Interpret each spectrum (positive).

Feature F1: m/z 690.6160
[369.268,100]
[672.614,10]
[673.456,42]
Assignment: Ion formula probably C47H80NO2+. A better scan would help confirm this. Confidence 0.80. Elutes at 1681 s.
Peak formulas, by exact mass: 672.614 C47H78NO+

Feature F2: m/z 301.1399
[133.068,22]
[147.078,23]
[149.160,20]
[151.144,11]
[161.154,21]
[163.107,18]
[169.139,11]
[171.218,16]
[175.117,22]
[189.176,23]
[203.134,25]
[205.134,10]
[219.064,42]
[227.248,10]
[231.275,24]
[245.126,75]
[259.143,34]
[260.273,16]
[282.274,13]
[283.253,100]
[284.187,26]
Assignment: Ion formula C16H22NaO4+; adduct and structure open. Another ion of the same compound would help confirm this. Elutes at 1684 s.

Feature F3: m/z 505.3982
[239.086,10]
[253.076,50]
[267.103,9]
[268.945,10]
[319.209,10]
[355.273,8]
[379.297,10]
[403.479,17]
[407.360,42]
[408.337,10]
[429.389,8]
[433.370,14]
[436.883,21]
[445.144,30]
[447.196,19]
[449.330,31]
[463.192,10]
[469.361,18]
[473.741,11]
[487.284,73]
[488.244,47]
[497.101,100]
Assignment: Ion formula probably C30H53N2O4+. A better scan would help confirm this. Much of the strong signal is not assigned to this ion. Elutes at 1690 s.

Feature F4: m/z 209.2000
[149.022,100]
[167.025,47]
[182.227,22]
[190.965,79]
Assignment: Ion formula C13H25N2+; adduct and structure open. A better scan would help confirm this. Much of the strong signal is not assigned to this ion. Elutes at 1692 s.

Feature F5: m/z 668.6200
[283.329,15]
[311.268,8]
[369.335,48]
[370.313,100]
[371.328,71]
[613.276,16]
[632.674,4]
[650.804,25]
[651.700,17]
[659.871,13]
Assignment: Ion formula probably C41H82NO5+. Much of the strong signal is not assigned to this ion. Elutes at 1701 s.

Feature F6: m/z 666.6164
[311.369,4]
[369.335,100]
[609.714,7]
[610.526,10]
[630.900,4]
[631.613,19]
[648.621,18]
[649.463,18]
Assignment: Ion formula probably C45H80NO2+. A better scan would help confirm this. Much of the strong signal is not assigned to this ion. Elutes at 1708 s.

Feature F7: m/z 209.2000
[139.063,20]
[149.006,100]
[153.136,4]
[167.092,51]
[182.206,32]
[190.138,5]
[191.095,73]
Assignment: Ion formula C13H25N2+; adduct and structure open. A better scan would help confirm this. Much of the strong signal is not assigned to this ion. Elutes at 1713 s.

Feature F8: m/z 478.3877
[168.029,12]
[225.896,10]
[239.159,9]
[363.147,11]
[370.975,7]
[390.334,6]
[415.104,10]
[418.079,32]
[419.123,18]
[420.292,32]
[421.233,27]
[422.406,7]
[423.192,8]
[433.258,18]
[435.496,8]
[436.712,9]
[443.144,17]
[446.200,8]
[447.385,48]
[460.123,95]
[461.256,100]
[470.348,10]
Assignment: Ion formula probably C29H52NO4+. A better scan would help confirm this. Much of the strong signal is not assigned to this ion. Elutes at 1727 s.

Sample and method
Organism: Homo sapiens
Instrument: LTQ Velos ETD
Sample: clinical group: reference population (no known metabolic disease); method: lipidomics LC-MS/MS positive mode; material: cerebrospinal fluid
Dataset: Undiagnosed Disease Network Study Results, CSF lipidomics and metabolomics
